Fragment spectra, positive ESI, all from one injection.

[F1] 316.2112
57.0701  2 / 76.0756  2 / 81.0698  3 [C6H9+] / 84.0807  4 [C5H10N+] / 85.0646  4 [C5H9O+] / 99.0438  2 / 102.0912  12 [C5H12NO+] / 115.0388  3 [C5H7O3+] / 116.1068  11 [C6H14NO+] / 118.0861  3 [C5H12NO2+] / 123.1166  11 [C9H15+] / 143.0939  2 / 144.0653  2 / 159.0649  12 [C7H11O4+] / 176.0915  17 [C7H14NO4+] / 184.1693  1 / 193.1384  4 / 202.1070  2 / 214.9624  3 / 216.1227  63 [C10H18NO4+] / 217.1261  4 / 246.1329  1 / 260.1490  2 / 316.2110  100 [C16H30NO5+ precursor].
Result: Tentatively COC(=O)CCC(=O)OCCN1C(C)(C)CC(O)CC1(C)C (C16H29NO5, [M+H]+). Confidence 0.63. RT 0.3 min.
Ranked candidates for C16H29NO5 [M+H]+: COC(=O)CCC(=O)OCCN1C(C)(C)CC(O)CC1(C)C: 63%; C=C(CC(=O)OC)OOCCN1C(C)(C)CC(O)CC1(C)C: 6%; COC(=O)CCC(=O)OCCN1C(C)(C)CCC(O)C1(C)C: 3%; something else: 28%

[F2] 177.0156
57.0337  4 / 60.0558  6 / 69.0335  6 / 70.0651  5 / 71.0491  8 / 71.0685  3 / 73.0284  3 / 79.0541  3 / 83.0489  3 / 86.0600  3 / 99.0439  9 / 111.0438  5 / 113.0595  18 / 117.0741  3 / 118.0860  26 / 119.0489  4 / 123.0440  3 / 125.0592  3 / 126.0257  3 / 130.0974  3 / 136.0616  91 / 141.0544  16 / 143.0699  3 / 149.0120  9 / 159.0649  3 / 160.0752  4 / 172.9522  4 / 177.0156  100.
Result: Ion formula probably C7H6NaO4+. This ion alone may not settle the call. Much of the strong signal is not assigned to this ion. RT 0.3 min.

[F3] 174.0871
60.0558  10 / 70.0651  37 [C4H8N+] / 71.0491  7 [C4H7O+] / 112.0868  3 / 113.9636  5 / 114.0548  100 [C5H8NO2+ loss of CH4N2O] / 115.0582  4 / 116.0704  7 [C5H10NO2+ loss of CH2N2O] / 128.0705  2 / 130.0973  4 / 131.9741  4 / 151.9373  4 / 157.0494  2 / 158.0922  3 / 160.0517  2 / 174.0873  27 [C6H12N3O3+ precursor].
Result: Tentatively 2-oxoarginine, N=C(N)NCCCC(=O)C(=O)O (C6H11N3O3, [M+H]+). Confidence 0.53. RT 0.3 min.
Ranked candidates for C6H11N3O3 [M+H]+: 2-oxoarginine, N=C(N)NCCCC(=O)C(=O)O: 53%; something else: 47%

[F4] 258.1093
60.0809  2 / 86.0963  6 [C5H12N+] / 87.0439  4 [C4H7O2+] / 95.0602  11 / 104.1068  100 [C5H14NO+] / 105.1102  3 / 109.0395  5 / 112.0504  3 / 124.0392  2 / 124.9996  8 [C2H6O4P+] / 125.0428  2 / 126.0658  2 / 136.0867  14 / 141.0655  11 / 153.0657  2 / 164.0816  3 / 172.0157  3 / 180.0770  2 / 184.0732  7 [C5H15NO4P+ loss of C3H6O2] / 196.1078  10 / 213.0907  3 / 231.0650  4 / 240.0978  5 / 241.0848  3 / 258.1093  37 [C8H21NO6P+ precursor].
Result: Composition C8H21NO6P+; not identified further. A better scan would help confirm this. Confidence 0.98. RT 0.3 min.

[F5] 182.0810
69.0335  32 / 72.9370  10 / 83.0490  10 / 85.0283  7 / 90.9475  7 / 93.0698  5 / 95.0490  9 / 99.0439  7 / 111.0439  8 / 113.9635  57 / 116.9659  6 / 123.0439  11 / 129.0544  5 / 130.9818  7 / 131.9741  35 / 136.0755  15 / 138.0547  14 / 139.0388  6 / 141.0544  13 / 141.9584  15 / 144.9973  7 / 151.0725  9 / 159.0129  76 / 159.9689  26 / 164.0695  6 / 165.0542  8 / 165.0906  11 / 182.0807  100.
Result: Composition C9H12NO3+; not identified further. A better scan would help confirm this. Much of the strong signal is not assigned to this ion. RT 0.3 min.

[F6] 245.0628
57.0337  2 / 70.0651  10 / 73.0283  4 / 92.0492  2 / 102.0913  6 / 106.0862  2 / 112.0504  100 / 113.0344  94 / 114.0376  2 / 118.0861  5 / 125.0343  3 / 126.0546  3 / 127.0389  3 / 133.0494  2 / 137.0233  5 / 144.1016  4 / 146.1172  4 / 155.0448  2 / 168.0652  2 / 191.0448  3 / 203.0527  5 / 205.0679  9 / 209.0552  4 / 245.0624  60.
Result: By mass alone: 113.0344 C4H5N2O2+, 112.0504 C4H6N3O+, 70.0651 C4H8N+. Formula: undetermined. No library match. RT 0.3 min.

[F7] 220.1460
57.0700  2 / 60.0445  4 [C2H6NO+] / 72.0808  2 / 74.0599  1 / 80.0260  19 [C2H7ClN+] / 81.0697  2 / 85.0283  1 / 85.0646  4 [C5H9O+] / 86.0962  2 / 104.1068  3 [C5H14NO+] / 113.0593  1 / 118.0860  2 / 119.0856  1 / 120.0573  58 [C5H11ClN+] / 121.0612  1 / 123.1166  5 [C9H15+ loss of C2H8ClNO] / 147.1164  1 / 150.9511  2 / 161.0592  1 / 164.0834  4 [C7H15ClNO+ loss of C4H8] / 175.0748  4 / 178.9455  2 / 196.9560  1 / 200.0436  1 / 203.0695  2 / 220.1459  100 [C11H23ClNO+ precursor].
Result: C11H23ClNO+; most likely C11H22ClNO as [M+H]+. No structure assigned. Confidence 0.83. RT 0.3 min.
Ranked candidates for C11H22ClNO [M+H]+: CC1(C)CC(O)CC(C)(C)N1CCCl (in silico): 17%; something else: 83%

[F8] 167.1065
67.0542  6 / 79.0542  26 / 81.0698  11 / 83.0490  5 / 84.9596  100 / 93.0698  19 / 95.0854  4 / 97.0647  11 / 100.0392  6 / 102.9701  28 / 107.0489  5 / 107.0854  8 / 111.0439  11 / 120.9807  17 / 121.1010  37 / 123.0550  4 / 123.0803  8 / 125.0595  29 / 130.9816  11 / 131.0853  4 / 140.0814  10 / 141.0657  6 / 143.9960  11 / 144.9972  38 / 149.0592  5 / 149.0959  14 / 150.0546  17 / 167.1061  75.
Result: C10H15O2+; most likely C10H14O2 as [M+H]+. No structure assigned. RT 0.3 min.

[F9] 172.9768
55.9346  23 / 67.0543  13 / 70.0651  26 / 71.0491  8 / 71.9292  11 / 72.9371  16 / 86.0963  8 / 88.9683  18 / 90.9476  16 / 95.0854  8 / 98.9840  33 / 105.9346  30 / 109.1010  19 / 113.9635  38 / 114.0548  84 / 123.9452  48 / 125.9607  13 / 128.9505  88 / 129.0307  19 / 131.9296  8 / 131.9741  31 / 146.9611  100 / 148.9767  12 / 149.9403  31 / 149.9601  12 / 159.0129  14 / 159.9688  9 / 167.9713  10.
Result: Likely iron adduct ion: FeC5H6N2Na+. Confidence 0.95. RT 0.3 min.

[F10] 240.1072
69.0335  13 [C4H5O+] / 73.0283  6 [C3H5O2+] / 81.0334  13 [C5H5O+] / 85.0282  26 [C4H5O2+] / 92.0494  5 / 97.0282  11 [C5H5O2+] / 99.0440  7 [C5H7O2+] / 108.0442  5 / 109.0283  28 [C6H5O2+] / 125.0232  5 [C6H5O3+] / 127.0387  44 [C6H7O3+] / 133.0493  7 [C5H9O4+] / 142.0497  5 / 145.0493  15 [C6H9O4+ loss of C2H9NO3] / 152.0703  16 / 153.0907  14 / 154.0494  5 [C7H8NO3+ loss of CH10O4] / 169.0486  5 [C8H9O4+ loss of H9NO3] / 181.0858  7 / 187.0599  63 [C8H11O5+ loss of 2 H2O + NH3] / 196.0602  8 / 196.0965  11 / 198.1122  100 / 199.0576  6 / 199.0961  8 / 199.1155  21 / 205.0703  56 [C8H13O6+ loss of H2O + NH3] / 222.0752  6.
Result: C8H18NO7+; most likely C8H14O7 as [M+NH4]+. No structure assigned. Confidence 0.94. RT 0.3 min.

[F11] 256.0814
57.0701  7 [C4H9+] / 69.0699  8 [C5H9+] / 71.0855  5 [C5H11+] / 81.0698  10 [C6H9+] / 85.0283  7 [C4H5O2+] / 95.0490  4 / 95.0854  5 [C7H11+] / 97.0283  4 / 102.0910  9 / 109.1009  5 [C8H13+] / 121.1009  4 [C9H13+] / 123.1167  8 / 124.0392  100 [C6H6NO2+] / 133.0494  7 [C5H9O4+] / 135.1166  5 / 137.0229  5 [C7H5O3+] / 149.1322  4 / 184.9893  5 / 185.0120  5 / 202.1071  4 / 203.9110  4 / 210.9918  8 / 211.0722  4 / 212.0504  12 / 229.0013  5 / 229.0864  7 / 238.0706  6 [C11H12NO5+ loss of H2O] / 256.0801  22 [C11H14NO6+ precursor].
Result: C11H14NO6+; most likely C11H13NO6 as [M+H]+. No structure assigned. Confidence 0.87. RT 0.3 min.
Ranked candidates for C11H13NO6 [M+H]+: ribosylnicotinic acid, O=C([O-])c1ccc[n+](C2OC(CO)C(O)C2O)c1: 49%; O=C([O-])c1ccc[n+](C2OCC(O)C(O)C2O)c1: 8%; O=C(OC1OC(CO)C(O)C1O)c1cccnc1: 7%; something else: 36%

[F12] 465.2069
69.0335  3 / 71.0492  3 / 85.0282  5 [C4H5O2+] / 97.0282  4 / 98.0599  41 [C5H8NO+] / 99.0439  10 [C5H7O2+] / 116.0704  16 [C5H10NO2+] / 136.0616  14 / 138.0552  3 / 176.0710  5 [C10H10NO2+] / 188.0915  5 [C8H14NO4+] / 218.0810  7 [C12H12NO3+] / 235.1074  24 [C12H15N2O3+] / 238.1068  5 [C12H16NO4+] / 250.1072  9 [C13H16NO4+] / 268.1039  3 / 285.1441  7 [C13H21N2O5+] / 303.1544  100 [C13H23N2O6+] / 304.1630  9 / 465.2069  68 [C19H33N2O11+ precursor].
Result: [M+H]+ of C19H32N2O11; a weak lead is COC1=C(NC(CCC(N)=O)COC2OC(CO)C(O)C(O)C2O)CC(O)(CO)CC1=O or something close to it. Confidence 0.52. RT 0.3 min.
Ranked candidates for C19H32N2O11 [M+H]+: COC1=C(NC(CCC(N)=O)COC2OC(CO)C(O)C(O)C2O)CC(O)(CO)CC1=O: 26%; COC1=C(NC(CCC(N)=O)COC2C(CO)OC(O)C(O)C2O)CC(O)(CO)CC1=O: 13%; something else: 61%

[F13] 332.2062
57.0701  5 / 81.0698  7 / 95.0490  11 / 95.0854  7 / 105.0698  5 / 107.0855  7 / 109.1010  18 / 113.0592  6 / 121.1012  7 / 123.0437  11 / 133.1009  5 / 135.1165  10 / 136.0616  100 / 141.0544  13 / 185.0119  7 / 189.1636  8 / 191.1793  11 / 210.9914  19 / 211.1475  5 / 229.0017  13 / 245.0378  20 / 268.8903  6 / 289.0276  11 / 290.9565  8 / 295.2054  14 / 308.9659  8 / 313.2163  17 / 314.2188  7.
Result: Ion formula probably C16H30NO6+. A better scan would help confirm this. RT 0.4 min.

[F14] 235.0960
57.0702  7 [C4H9+] / 60.0445  6 / 81.0333  6 [C5H5O+] / 81.0697  6 [C6H9+] / 92.0494  9 / 95.0852  5 [C7H11+] / 107.0853  5 [C8H11+] / 109.0283  9 [C6H5O2+] / 161.0957  19 [C11H13O+ loss of C2H2O3] / 166.9870  6 / 174.0663  9 / 175.0747  28 [C11H11O2+ loss of C2H4O2] / 176.9717  7 / 179.1067  9 [C11H15O2+ loss of C2O2] / 185.0595  13 [C12H9O2+ loss of CH6O2] / 188.9242  10 / 189.0909  34 [C12H13O2+ loss of CH2O2] / 189.1633  5 / 191.0700  41 [C11H11O3+ loss of C2H4O] / 193.0490  6 [C10H9O4+ loss of C3H6] / 193.9298  29 / 207.0655  12 [C11H11O4+ loss of C2H4] / 208.0138  22 / 211.9404  40 / 217.0495  12 / 217.0855  93 [C13H13O3+ loss of H2O] / 218.0898  7 / 235.0957  100 [C13H15O4+ precursor].
Result: C13H15O4+; most likely C13H14O4 as [M+H]+. No structure assigned. Confidence 0.84. RT 0.4 min.

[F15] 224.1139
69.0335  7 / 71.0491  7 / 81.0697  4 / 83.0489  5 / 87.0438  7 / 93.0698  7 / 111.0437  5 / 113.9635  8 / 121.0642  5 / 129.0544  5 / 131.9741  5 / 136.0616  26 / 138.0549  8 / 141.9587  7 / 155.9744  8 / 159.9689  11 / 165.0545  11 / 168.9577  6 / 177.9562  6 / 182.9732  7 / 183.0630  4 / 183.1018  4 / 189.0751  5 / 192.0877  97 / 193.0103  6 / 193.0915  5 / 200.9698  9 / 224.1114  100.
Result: Losses from the precursor: CH4O to 192.0877. By mass alone: 136.0616 C5H6N5+, 93.0698 C7H9+, 87.0438 C4H7O2+, 71.0491 C4H7O+. Candidate ion formulas, none certain: C9H14N5O2+, score 0.45. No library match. RT 0.4 min.

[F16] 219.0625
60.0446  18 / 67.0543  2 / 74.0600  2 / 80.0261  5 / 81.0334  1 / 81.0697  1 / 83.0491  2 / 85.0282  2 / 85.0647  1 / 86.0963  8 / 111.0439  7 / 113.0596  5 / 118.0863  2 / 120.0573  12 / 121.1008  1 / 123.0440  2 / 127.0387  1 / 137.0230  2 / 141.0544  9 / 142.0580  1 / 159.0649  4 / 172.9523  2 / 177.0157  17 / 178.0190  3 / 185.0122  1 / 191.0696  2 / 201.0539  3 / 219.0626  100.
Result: Losses from the precursor: C3H6 to 177.0157. By mass alone: 141.0544 C7H9O3+, 127.0387 C6H7O3+, 123.0440 C7H7O2+, 113.0596 C6H9O2+, 111.0439 C6H7O2+, 86.0963 C5H12N+, 85.0647 C5H9O+, 85.0282 C4H5O2+, 83.0491 C5H7O+, 81.0697 C6H9+, 81.0334 C5H5O+, 74.0600 C3H8NO+, 67.0543 C5H7+, 60.0446 C2H6NO+. Formula: undetermined. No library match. RT 0.4 min.

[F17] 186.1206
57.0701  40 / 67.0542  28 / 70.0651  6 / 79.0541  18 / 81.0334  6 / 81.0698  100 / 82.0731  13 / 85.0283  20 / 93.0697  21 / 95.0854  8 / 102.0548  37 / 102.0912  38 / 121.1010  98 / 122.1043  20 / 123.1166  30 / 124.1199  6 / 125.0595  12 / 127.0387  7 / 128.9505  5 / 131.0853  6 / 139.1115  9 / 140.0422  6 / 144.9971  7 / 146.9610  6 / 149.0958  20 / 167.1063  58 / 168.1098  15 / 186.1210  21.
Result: C10H17O3+; most likely C10H16O3 as [M+H]+. No structure assigned. What was isolated is the M+1 isotope of that ion. Confidence 0.84. RT 0.4 min.

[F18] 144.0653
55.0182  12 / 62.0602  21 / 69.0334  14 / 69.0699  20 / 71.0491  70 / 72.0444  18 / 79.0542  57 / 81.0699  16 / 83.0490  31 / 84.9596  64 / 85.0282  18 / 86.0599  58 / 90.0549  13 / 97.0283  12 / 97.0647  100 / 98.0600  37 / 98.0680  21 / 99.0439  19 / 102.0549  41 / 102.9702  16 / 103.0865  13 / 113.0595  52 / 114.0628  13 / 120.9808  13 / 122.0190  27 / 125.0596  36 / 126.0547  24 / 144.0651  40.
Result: Composition C6H10NO3+; not identified further. RT 0.4 min.

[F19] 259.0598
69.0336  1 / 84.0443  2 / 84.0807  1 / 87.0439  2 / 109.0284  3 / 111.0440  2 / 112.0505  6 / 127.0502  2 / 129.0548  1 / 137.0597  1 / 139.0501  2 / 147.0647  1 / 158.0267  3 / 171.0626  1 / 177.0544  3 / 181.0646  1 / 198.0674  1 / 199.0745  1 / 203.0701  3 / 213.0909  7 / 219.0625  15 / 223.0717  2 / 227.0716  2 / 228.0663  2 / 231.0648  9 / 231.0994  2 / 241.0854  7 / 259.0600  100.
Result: Composition C14H11O5+; not identified further. A better scan would help confirm this. RT 0.4 min.

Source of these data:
Species: Alternaria
MS platform: Q Exactive
Material: fungal culture extract
Extract: ethyl acetate
Method: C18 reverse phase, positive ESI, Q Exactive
Time: 3 weeks
Dataset: Chemical and Genetic Fungal Diversity
